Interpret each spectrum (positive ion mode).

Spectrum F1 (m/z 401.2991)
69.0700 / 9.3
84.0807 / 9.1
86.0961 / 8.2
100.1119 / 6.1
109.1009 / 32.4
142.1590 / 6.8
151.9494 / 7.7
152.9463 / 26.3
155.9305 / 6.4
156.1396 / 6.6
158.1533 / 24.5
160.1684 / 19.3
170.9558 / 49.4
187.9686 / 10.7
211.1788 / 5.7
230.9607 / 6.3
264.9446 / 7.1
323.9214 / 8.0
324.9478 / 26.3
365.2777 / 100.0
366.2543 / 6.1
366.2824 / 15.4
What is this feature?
Neutral losses: 2 H2O to 365.2777. Fragments with one fitting formula: 160.1684 C9H22NO+, 142.1590 C9H20N+, 109.1009 C8H13+, 100.1119 C6H14N+, 86.0961 C5H12N+, 84.0807 C5H10N+, 69.0700 C5H9+. No formula scored well. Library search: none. Eluted at 7.5 min.

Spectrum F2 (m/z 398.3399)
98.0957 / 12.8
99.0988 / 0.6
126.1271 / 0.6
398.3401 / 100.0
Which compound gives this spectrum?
[M+H]+ of C27H43NO, probably Solanidine, CC1CCC2C(C)C3C(CC4C5CC=C6CC(O)CCC6(C)C5CCC43C)N2C1. Class: Steroids and steroid derivatives. Eluted at 7.6 min.
Structure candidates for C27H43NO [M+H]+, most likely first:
Solanidine, CC1CCC2C(C)C3C(CC4C5CC=C6CC(O)CCC6(C)C5CCC43C)N2C1, p=72%
CC1CCC2C(C)C3C(CC4C5CCC6=CC(O)CCC6(C)C5CCC43C)N2C1, p=9%
Veralinine, CC1CCC(C(C)C2(C)CCC3C2=CCC2C3CC=C3CC(O)CCC32C)NC1, p=4%
none of these, p=15%
Peak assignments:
398.3401 precursor
126.1271 C8H16N+
98.0957 C6H12N+

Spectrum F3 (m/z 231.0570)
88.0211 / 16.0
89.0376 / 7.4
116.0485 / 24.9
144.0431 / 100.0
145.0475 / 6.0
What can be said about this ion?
Tentatively 3-(4,5-dihydro-1,3-thiazole-2-carbonyl)-1H-indole, O=C(C1=NCCS1)c1c[nH]c2ccccc12 (C12H10N2OS, [M+H]+). Class: Indoles and derivatives. Eluted at 7.4 min.
Structure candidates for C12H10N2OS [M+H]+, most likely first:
3-(4,5-dihydro-1,3-thiazole-2-carbonyl)-1H-indole, O=C(C1=NCCS1)c1c[nH]c2ccccc12, p=56%
none of these, p=44%
Peak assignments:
144.0431 C9H6NO+
116.0485 C8H6N+
89.0376 C7H5+
88.0211 C3H6NS+

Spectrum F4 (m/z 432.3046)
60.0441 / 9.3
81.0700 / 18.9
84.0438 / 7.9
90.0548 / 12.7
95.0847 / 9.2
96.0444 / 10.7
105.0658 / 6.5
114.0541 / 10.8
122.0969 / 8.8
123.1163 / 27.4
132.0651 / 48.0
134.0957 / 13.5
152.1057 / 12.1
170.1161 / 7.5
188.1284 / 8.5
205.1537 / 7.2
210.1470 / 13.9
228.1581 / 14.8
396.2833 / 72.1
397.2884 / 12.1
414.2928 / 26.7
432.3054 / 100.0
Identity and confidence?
C21H42N3O6+; most likely C21H41N3O6 as [M+H]+. No structure assigned. Eluted at 7.1 min.
Peak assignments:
432.3054 precursor
414.2928 C21H40N3O5+
396.2833 C21H38N3O4+
228.1581 C12H22NO3+
210.1470 C12H20NO2+
205.1537 C9H21N2O3+
170.1161 C9H16NO2+
152.1057 C9H14NO+
134.0957 C9H12N+
132.0651 C5H10NO3+
123.1163 C9H15+
114.0541 C5H8NO2+
105.0658 C3H9N2O2+
96.0444 C5H6NO+
95.0847 C7H11+
90.0548 C3H8NO2+
84.0438 C4H6NO+
81.0700 C6H9+
60.0441 C2H6NO+

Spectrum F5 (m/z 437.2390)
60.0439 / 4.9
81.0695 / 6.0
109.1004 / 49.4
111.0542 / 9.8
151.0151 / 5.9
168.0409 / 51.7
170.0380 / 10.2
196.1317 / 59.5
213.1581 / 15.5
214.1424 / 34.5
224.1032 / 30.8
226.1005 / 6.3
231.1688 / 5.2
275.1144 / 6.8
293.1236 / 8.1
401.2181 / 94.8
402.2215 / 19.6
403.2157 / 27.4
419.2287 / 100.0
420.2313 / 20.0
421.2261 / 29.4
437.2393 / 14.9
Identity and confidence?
Neutral losses: H2O to 419.2287, 2 H2O to 401.2181. Fragments with one fitting formula: 111.0542 C5H7N2O+, 109.1004 C8H13+, 81.0695 C6H9+. No formula scored well. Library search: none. Eluted at 7.7 min.

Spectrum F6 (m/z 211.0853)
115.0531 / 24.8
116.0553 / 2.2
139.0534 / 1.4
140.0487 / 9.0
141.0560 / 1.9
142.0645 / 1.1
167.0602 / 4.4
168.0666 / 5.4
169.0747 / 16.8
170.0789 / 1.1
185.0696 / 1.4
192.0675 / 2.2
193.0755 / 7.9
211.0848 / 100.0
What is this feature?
[M+H]+ of C13H10N2O; a weak lead is 1-acetyl beta carboline, CC(=O)c1nccc2c1[nH]c1ccccc12 or something close to it. Eluted at 7.7 min.
Structure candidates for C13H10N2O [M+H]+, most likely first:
1-acetyl beta carboline, CC(=O)c1nccc2c1[nH]c1ccccc12, p=48%
1-(1H-perimidin-2-yl)ethanone, CC(=O)C1=Nc2cccc3cccc(c23)N1, p=6%
1-(9H-pyrido[3,4-b]indol-4-yl)ethanone, CC(=O)c1cncc2[nH]c3ccccc3c12, p=3%
none of these, p=43%
Peak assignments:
211.0848 precursor
193.0755 C13H9N2+
185.0696 C11H9N2O+
169.0747 C11H9N2+
168.0666 C11H8N2+•
167.0602 C11H7N2+
142.0645 C10H8N+
140.0487 C10H6N+
139.0534 C11H7+
115.0531 C9H7+

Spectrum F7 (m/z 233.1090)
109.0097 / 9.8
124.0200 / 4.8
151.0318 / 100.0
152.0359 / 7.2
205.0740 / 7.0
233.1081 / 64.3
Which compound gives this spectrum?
[M+H]+ of C13H16N2S, probably N-Cyclohexyl-1,3-benzothiazol-2-amine, c1ccc2sc(NC3CCCCC3)nc2c1. Class: Benzothiazoles. Eluted at 7.2 min.
Structure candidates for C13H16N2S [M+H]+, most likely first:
N-Cyclohexyl-1,3-benzothiazol-2-amine, c1ccc2sc(NC3CCCCC3)nc2c1, p=77%
none of these, p=23%
Peak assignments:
233.1081 precursor
151.0318 C7H7N2S+ from *Nc1nc2ccccc2s1
109.0097 C6H5S+

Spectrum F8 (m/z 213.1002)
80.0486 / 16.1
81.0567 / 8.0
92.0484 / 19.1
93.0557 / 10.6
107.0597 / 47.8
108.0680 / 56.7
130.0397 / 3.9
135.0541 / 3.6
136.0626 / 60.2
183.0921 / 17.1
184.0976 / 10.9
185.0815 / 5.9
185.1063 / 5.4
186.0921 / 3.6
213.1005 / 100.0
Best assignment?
[M+H]+ of C13H12N2O, probably N-(4-anilinophenyl)formamide, O=CNc1ccc(Nc2ccccc2)cc1. Class: Benzene and substituted derivatives. Eluted at 7.3 min.
Structure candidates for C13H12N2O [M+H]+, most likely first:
N-(4-anilinophenyl)formamide, O=CNc1ccc(Nc2ccccc2)cc1, p=74%
none of these, p=26%
Peak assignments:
213.1005 precursor
185.1063 C12H13N2+
184.0976 C12H12N2+•
136.0626 C7H8N2O+•
135.0541 C7H7N2O+ from *Nc1ccc(NC=O)cc1
108.0680 C6H8N2+•
107.0597 C6H7N2+
92.0484 C6H6N+ from *Nc1ccccc1
80.0486 C5H6N+

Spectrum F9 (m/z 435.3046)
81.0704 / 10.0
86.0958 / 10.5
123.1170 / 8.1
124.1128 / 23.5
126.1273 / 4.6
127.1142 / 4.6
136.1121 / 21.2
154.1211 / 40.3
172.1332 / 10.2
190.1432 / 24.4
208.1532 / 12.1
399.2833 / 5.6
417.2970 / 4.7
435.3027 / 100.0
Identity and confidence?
Neutral losses: 2 H2O to 399.2833. Fragments with one fitting formula: 172.1332 C9H18NO2+, 136.1121 C9H14N+, 126.1273 C8H16N+, 123.1170 C9H15+, 86.0958 C5H12N+, 81.0704 C6H9+. No formula scored well. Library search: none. Eluted at 7.2 min.

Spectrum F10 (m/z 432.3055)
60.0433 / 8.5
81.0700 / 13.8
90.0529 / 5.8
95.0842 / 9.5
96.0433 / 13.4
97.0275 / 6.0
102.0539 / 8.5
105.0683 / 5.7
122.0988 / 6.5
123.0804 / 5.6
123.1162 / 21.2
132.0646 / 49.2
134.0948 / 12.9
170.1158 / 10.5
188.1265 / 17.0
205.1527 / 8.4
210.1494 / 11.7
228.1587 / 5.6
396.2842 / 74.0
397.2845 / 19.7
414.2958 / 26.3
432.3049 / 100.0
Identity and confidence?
C21H42N3O6+; most likely C21H41N3O6 as [M+H]+. No structure assigned. Eluted at 7.2 min.
Peak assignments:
432.3049 precursor
414.2958 C21H40N3O5+
396.2842 C21H38N3O4+
228.1587 C12H22NO3+
205.1527 C9H21N2O3+
188.1265 C9H18NO3+
170.1158 C9H16NO2+
134.0948 C9H12N+
132.0646 C5H10NO3+
123.1162 C9H15+
123.0804 C8H11O+
102.0539 C4H8NO2+
97.0275 C5H5O2+
96.0433 C5H6NO+
95.0842 C7H11+
81.0700 C6H9+
60.0433 C2H6NO+

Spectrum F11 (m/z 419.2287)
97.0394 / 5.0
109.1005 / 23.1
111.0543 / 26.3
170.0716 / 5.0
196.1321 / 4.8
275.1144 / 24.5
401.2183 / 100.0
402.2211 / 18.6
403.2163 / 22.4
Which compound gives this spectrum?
Neutral losses: H2O to 401.2183. Fragments with one fitting formula: 111.0543 C5H7N2O+, 109.1005 C8H13+, 97.0394 C4H5N2O+. Tentative formulas, best first: C24H32N2NaO3+, score 0.18; C22H27N8O+, score 0.09. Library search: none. Eluted at 7.7 min.

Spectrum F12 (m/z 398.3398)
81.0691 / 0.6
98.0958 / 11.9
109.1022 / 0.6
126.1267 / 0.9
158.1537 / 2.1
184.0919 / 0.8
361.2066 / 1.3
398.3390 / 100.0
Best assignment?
Tentatively Solanidine, CC1CCC2C(C)C3C(CC4C5CC=C6CC(O)CCC6(C)C5CCC43C)N2C1 (C27H43NO, [M+H]+). Eluted at 7.7 min.
Structure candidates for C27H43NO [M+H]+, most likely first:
Solanidine, CC1CCC2C(C)C3C(CC4C5CC=C6CC(O)CCC6(C)C5CCC43C)N2C1, p=52%
CC1=C2CC3C(CC=C4CC(O)CCC43C)C2CCC1C(C)C1CCC(C)CN1, p=4%
CC1CCC2C(C)C3CCC4C5CC=C6CC(O)CCC6(C)C5CCC34CN2C1, p=3%
none of these, p=41%
Peak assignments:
398.3390 precursor
158.1537 C9H20NO+
126.1267 C8H16N+
98.0958 C6H12N+
81.0691 C6H9+

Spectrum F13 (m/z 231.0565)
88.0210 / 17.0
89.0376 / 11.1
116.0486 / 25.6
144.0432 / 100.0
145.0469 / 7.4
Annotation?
Tentatively 3-(4,5-dihydro-1,3-thiazole-2-carbonyl)-1H-indole, O=C(C1=NCCS1)c1c[nH]c2ccccc12 (C12H10N2OS, [M+H]+). Class: Indoles and derivatives. Eluted at 7.4 min.
Structure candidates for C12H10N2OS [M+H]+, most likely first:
3-(4,5-dihydro-1,3-thiazole-2-carbonyl)-1H-indole, O=C(C1=NCCS1)c1c[nH]c2ccccc12, p=56%
none of these, p=44%
Peak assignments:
144.0432 C9H6NO+
116.0486 C8H6N+
89.0376 C7H5+
88.0210 C3H6NS+

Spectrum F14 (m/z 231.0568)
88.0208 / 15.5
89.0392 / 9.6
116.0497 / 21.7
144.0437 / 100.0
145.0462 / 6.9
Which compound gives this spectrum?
Tentatively 3-(4,5-dihydro-1,3-thiazole-2-carbonyl)-1H-indole, O=C(C1=NCCS1)c1c[nH]c2ccccc12 (C12H10N2OS, [M+H]+). Class: Indoles and derivatives. Eluted at 7.5 min.
Structure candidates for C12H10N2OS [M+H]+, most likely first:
3-(4,5-dihydro-1,3-thiazole-2-carbonyl)-1H-indole, O=C(C1=NCCS1)c1c[nH]c2ccccc12, p=56%
none of these, p=44%
Peak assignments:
144.0437 C9H6NO+
116.0497 C8H6N+
89.0392 C7H5+
88.0208 C3H6NS+

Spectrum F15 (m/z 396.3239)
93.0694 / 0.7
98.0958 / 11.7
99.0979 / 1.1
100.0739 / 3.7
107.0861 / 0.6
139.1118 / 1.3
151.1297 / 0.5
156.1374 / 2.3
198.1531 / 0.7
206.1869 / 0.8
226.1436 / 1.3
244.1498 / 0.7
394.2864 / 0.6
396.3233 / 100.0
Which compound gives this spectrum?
Tentative composition C27H42NO+. This scan alone may not settle the call. Eluted at 7.6 min.
Peak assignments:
396.3233 precursor
156.1374 C9H18NO+
139.1118 C9H15O+
98.0958 C6H12N+
93.0694 C7H9+

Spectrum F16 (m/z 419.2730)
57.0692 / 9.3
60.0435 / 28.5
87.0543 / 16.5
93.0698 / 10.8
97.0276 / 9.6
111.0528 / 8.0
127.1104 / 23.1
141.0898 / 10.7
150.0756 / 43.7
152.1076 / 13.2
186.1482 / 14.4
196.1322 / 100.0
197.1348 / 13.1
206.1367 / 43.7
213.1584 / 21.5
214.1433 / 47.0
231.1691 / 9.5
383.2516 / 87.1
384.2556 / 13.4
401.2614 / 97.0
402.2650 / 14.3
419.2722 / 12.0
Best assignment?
Tentative composition C20H39N2O7+. Eluted at 7.2 min.
Peak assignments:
419.2722 precursor
401.2614 C20H37N2O6+
383.2516 C20H35N2O5+
231.1691 C11H23N2O3+
214.1433 C11H20NO3+
213.1584 C11H21N2O2+
206.1367 C9H20NO4+
196.1322 C11H18NO2+
186.1482 C10H20NO2+
150.0756 C5H12NO4+
141.0898 C8H13O2+
127.1104 C8H15O+
97.0276 C5H5O2+
93.0698 C7H9+
87.0543 C3H7N2O+
60.0435 C2H6NO+
57.0692 C4H9+

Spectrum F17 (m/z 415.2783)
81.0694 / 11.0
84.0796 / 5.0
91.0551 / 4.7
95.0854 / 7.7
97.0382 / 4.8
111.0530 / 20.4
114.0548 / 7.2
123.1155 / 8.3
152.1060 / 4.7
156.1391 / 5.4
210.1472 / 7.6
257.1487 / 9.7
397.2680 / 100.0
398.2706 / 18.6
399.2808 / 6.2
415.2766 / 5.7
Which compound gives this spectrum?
C21H39N2O6+; most likely C21H38N2O6 as [M+H]+. No structure assigned. Eluted at 7.7 min.
Structure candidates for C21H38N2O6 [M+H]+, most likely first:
Epopromycin B, CC(C)CCCCCC(=O)NC(CO)C(=O)NC(CC(C)C)C(=O)C1(CO)CO1, p=31%
none of these, p=69%
Peak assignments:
415.2766 precursor
397.2680 C21H37N2O5+
257.1487 C12H21N2O4+
210.1472 C12H20NO2+
152.1060 C9H14NO+
123.1155 C9H15+
114.0548 C5H8NO2+
97.0382 C4H5N2O+
95.0854 C7H11+
84.0796 C5H10N+
81.0694 C6H9+

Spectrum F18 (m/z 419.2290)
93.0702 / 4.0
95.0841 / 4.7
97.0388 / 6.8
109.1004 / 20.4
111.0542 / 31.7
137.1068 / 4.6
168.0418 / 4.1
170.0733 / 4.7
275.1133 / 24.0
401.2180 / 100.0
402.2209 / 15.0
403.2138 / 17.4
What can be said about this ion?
Neutral losses: H2O to 401.2180. Fragments with one fitting formula: 111.0542 C5H7N2O+, 109.1004 C8H13+, 97.0388 C4H5N2O+. Tentative formulas, best first: C24H32N2NaO3+, score 0.09. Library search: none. Eluted at 7.7 min.

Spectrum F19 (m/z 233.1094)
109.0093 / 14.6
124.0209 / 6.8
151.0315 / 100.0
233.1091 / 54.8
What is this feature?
[M+H]+ of C13H16N2S, probably N-Cyclohexyl-1,3-benzothiazol-2-amine, c1ccc2sc(NC3CCCCC3)nc2c1. Class: Benzothiazoles. Eluted at 7.2 min.
Structure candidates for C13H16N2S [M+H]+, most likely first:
N-Cyclohexyl-1,3-benzothiazol-2-amine, c1ccc2sc(NC3CCCCC3)nc2c1, p=77%
none of these, p=23%
Peak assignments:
233.1091 precursor
151.0315 C7H7N2S+ from *Nc1nc2ccccc2s1
124.0209 C6H6NS+
109.0093 C6H5S+

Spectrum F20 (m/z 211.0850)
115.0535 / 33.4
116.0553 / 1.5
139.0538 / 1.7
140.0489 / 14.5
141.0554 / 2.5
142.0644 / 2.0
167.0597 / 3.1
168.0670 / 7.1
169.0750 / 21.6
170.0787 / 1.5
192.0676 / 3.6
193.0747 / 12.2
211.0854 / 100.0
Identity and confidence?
[M+H]+ of C13H10N2O; a weak lead is 1-acetyl beta carboline, CC(=O)c1nccc2c1[nH]c1ccccc12 or something close to it. Eluted at 7.7 min.
Structure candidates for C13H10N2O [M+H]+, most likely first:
1-acetyl beta carboline, CC(=O)c1nccc2c1[nH]c1ccccc12, p=48%
1-(1H-perimidin-2-yl)ethanone, CC(=O)C1=Nc2cccc3cccc(c23)N1, p=6%
1-(9H-pyrido[3,4-b]indol-4-yl)ethanone, CC(=O)c1cncc2[nH]c3ccccc3c12, p=3%
none of these, p=43%
Peak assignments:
211.0854 precursor
193.0747 C13H9N2+
192.0676 C13H8N2+•
169.0750 C11H9N2+
168.0670 C11H8N2+•
167.0597 C11H7N2+
142.0644 C10H8N+
140.0489 C10H6N+
139.0538 C11H7+
115.0535 C9H7+

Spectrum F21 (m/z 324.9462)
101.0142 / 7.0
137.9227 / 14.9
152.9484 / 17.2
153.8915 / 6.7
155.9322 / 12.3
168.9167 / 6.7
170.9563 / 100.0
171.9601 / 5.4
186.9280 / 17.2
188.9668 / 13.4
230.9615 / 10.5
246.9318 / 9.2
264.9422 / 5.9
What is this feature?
Reads as inorganic or metal-containing ion. Eluted at 7.2 min.

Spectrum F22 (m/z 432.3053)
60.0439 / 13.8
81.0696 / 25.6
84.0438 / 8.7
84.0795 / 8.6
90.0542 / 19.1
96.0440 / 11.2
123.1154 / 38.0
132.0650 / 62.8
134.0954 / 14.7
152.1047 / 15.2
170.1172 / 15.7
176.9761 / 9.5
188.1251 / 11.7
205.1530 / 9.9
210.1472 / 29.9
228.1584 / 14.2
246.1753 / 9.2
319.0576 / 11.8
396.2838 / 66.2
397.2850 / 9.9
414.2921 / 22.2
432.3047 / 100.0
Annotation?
C21H42N3O6+; most likely C21H41N3O6 as [M+H]+. No structure assigned. Eluted at 7.1 min.
Peak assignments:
432.3047 precursor
414.2921 C21H40N3O5+
396.2838 C21H38N3O4+
228.1584 C12H22NO3+
210.1472 C12H20NO2+
205.1530 C9H21N2O3+
170.1172 C9H16NO2+
134.0954 C9H12N+
132.0650 C5H10NO3+
123.1154 C9H15+
96.0440 C5H6NO+
90.0542 C3H8NO2+
84.0795 C5H10N+
84.0438 C4H6NO+
81.0696 C6H9+
60.0439 C2H6NO+

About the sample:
Source: Streptomyces sp. BRA-346
MS platform: ESI-qQTOF Impact II
Run details: extract: ethyl acetate crude extract; treatment: no elicitor; method: positive mode UPLC-MS/MS
Data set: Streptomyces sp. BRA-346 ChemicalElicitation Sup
